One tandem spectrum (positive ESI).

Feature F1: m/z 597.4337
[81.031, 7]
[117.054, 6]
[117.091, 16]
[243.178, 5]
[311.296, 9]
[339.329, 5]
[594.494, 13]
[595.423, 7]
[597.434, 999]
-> Ion formula probably C32H62NaO8+. Another ion of the same compound would help confirm this. tR 521 s.

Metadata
Organism or sample type: Homo sapiens
Mass spectrometer: maXis
Study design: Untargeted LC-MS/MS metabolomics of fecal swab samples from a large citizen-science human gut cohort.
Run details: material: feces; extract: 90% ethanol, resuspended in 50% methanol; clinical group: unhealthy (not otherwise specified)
Title: AmericanGut3K dataset
